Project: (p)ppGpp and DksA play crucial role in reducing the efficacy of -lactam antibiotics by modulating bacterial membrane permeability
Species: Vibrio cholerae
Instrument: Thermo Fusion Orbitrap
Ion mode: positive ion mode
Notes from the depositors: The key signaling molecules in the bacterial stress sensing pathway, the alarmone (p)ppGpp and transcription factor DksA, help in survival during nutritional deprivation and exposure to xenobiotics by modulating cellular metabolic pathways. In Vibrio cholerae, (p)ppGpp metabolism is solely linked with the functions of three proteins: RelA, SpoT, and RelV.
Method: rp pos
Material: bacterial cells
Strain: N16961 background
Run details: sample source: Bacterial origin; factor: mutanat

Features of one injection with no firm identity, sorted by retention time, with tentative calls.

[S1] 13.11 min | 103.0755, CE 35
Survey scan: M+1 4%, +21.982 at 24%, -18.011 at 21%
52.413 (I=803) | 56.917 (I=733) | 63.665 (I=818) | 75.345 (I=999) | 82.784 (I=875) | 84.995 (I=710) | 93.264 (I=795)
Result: Tentative composition C5H11O2+. A better scan would help confirm this. Some main peaks are unassigned, so the spectrum may be mixed.

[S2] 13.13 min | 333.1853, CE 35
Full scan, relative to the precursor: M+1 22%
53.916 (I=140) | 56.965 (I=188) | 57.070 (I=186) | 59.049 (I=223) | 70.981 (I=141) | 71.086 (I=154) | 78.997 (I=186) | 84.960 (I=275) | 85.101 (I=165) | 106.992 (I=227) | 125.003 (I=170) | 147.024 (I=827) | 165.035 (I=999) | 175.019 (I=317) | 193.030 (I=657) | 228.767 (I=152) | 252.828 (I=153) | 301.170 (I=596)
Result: Tentative formulas, best first: C23H25O2+, score 0.82. Under C23H25O2+: fragments: 85.101 C6H13+, 71.086 C5H11+, 59.049 C3H7O+, 57.070 C4H9+. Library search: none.

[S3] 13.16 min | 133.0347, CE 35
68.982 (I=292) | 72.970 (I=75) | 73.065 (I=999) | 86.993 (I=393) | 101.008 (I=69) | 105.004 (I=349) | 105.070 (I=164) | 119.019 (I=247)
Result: Reads as magnesium adduct ion (MgC3H9O4+). The spectrum may be mixed.

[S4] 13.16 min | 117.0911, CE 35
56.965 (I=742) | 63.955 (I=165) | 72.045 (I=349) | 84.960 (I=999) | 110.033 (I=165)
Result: C6H13O2+; most likely C6H12O2 as [M+H]+. No structure assigned. Some main peaks are unassigned, so the spectrum may be mixed. The spectrum may be mixed.

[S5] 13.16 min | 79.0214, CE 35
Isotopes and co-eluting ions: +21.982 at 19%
50.678 (I=103) | 61.011 (I=226) C2H5S+ loss of H2O | 62.019 (I=123) | 63.998 (I=994) | 66.074 (I=94) | 79.022 (I=999) C2H7OS+ precursor
Result: Best structure, with high confidence: Dimethyl sulfoxide, C[S+](C)[O-] (C2H6OS, [M+H]+).
Structure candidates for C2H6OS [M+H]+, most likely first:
  Dimethyl sulfoxide, C[S+](C)[O-]: 0.90
  none of these: 0.10

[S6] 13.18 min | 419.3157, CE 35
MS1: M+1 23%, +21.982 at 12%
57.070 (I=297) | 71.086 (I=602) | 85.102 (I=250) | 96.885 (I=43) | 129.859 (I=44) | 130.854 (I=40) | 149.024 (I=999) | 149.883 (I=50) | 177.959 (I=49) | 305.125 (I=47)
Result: Tentative formulas, best first: C26H43O4+, score 0.87. Top candidate: [M+H]+ of C26H42O4. Under C26H43O4+: fragments: 149.024 C8H5O3+, 85.102 C6H13+, 71.086 C5H11+, 57.070 C4H9+. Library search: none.

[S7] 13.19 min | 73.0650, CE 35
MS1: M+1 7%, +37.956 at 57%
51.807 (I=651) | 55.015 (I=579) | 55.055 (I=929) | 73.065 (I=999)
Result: The ion is C4H9O+. A better scan would help confirm this.

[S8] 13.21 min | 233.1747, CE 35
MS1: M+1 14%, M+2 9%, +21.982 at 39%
57.034 (I=999) C3H5O+ | 59.050 (I=435) C3H7O+ | 66.499 (I=41) | 81.070 (I=73) C6H9+ | 95.152 (I=43) | 101.155 (I=43) | 131.201 (I=48) | 171.579 (I=43) | 199.421 (I=53)
Result: The ion is C12H25O4+.
Structure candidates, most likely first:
  C=CCOCC(C)OCC(C)OCC(C)O as [M+H]+: 0.05
  Tetrapropylene glycol, CC(O)COC(C)COC(C)COC(C)CO as [M+H-H2O]+: 0.05
  none of these: 0.90

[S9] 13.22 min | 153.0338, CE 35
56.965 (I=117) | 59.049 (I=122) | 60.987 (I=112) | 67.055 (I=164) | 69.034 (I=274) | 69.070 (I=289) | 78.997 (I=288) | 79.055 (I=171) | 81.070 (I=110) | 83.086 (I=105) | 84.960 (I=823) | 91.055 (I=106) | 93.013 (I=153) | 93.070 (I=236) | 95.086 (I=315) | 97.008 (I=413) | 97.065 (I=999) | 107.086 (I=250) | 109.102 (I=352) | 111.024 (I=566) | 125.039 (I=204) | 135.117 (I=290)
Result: Precursor loses C2H2O to 111.024. Small ions: 91.055 C7H7+, 79.055 C6H7+, 59.049 C3H7O+. No formula scored well. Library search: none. The spectrum may be mixed.

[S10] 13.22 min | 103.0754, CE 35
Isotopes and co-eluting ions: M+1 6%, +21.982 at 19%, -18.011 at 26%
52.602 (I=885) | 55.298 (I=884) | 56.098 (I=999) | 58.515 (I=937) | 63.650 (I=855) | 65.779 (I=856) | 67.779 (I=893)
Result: Tentative composition C5H11O2+. A better scan would help confirm this. Some main peaks are unassigned, so the spectrum may be mixed.

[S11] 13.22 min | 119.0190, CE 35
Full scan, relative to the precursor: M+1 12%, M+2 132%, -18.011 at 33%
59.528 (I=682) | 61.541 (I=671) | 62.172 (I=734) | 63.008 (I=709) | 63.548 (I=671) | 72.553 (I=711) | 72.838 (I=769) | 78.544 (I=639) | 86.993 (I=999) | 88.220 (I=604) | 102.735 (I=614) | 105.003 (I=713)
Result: Reads as magnesium adduct ion (MgC3H6NONa+).

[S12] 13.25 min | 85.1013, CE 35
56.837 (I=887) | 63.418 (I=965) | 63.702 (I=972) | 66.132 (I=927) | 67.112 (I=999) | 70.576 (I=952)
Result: Tentative composition C6H13+. A better scan would help confirm this. Some main peaks are unassigned, so the spectrum may be mixed. The spectrum may be mixed.

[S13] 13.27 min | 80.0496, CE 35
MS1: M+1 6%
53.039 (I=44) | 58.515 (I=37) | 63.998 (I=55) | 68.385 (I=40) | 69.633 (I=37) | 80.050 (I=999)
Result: Tentative composition C5H6N+.

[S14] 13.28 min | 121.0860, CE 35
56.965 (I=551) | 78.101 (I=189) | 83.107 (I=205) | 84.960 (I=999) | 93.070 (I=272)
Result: Tentative composition C5H13O3+. Some main peaks are unassigned, so the spectrum may be mixed. The spectrum may be mixed.

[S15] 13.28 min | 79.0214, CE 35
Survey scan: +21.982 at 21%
54.474 (I=105) | 56.888 (I=92) | 61.011 (I=239) C2H5S+ loss of H2O | 61.029 (I=104) | 63.808 (I=92) | 63.998 (I=999) | 65.704 (I=98) | 79.022 (I=747) C2H7OS+ precursor
Result: Likely Dimethyl sulfoxide, C[S+](C)[O-] or a close isomer (C2H6OS, [M+H]+). Likely class: Sulfoxides.
Structure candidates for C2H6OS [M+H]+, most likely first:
  Dimethyl sulfoxide, C[S+](C)[O-]: 0.38
  2-Mercaptoethanol, OCCS: 0.11
  1-sulfanylethanol, CC(O)S: 0.04
  none of these: 0.47

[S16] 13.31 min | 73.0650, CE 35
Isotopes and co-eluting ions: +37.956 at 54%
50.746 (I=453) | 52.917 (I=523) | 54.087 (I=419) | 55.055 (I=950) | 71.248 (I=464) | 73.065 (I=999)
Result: The ion is C4H9O+.

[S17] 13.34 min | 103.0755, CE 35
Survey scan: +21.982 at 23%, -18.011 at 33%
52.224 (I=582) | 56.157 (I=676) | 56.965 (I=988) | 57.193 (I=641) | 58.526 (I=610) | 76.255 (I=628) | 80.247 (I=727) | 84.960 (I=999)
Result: The ion is C5H11O2+. A better scan would help confirm this. Some main peaks are unassigned, so the spectrum may be mixed.

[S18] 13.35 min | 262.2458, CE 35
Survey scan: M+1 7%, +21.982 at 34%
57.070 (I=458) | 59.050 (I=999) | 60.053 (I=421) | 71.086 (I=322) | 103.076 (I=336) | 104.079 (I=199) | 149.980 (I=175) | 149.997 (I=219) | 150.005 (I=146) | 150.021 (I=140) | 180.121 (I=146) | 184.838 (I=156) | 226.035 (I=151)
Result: C15H33O3+; most likely C15H32O3 as [M+H]+. No structure assigned. Likely class: Organooxygen compounds. The selected precursor is its M+1 isotope peak.

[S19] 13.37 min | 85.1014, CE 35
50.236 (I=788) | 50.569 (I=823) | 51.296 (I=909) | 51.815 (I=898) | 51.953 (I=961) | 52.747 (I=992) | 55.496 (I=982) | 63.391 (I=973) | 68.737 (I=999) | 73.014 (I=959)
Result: Tentative composition C6H13+. A better scan would help confirm this. Some main peaks are unassigned, so the spectrum may be mixed. The spectrum may be mixed.

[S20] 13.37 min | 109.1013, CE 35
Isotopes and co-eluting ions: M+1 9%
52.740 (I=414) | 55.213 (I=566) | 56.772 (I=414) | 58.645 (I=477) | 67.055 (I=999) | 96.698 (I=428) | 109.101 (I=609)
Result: The ion is C8H13+. A better scan would help confirm this. Some main peaks are unassigned, so the spectrum may be mixed.

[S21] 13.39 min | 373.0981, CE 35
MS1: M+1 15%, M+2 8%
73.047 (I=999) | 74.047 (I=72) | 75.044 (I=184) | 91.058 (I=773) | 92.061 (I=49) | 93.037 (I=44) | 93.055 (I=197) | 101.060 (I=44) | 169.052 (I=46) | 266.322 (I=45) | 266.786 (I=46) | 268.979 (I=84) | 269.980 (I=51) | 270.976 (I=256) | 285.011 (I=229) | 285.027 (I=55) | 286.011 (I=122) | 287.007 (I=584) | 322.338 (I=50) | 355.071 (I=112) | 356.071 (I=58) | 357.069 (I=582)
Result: Reads as siloxane background ion.

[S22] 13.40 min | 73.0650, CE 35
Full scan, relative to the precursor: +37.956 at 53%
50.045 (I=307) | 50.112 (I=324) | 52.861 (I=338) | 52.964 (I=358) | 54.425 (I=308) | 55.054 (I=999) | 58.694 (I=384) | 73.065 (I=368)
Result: C4H9O+; most likely C4H8O as [M+H]+. No structure assigned. Some main peaks are unassigned, so the spectrum may be mixed.
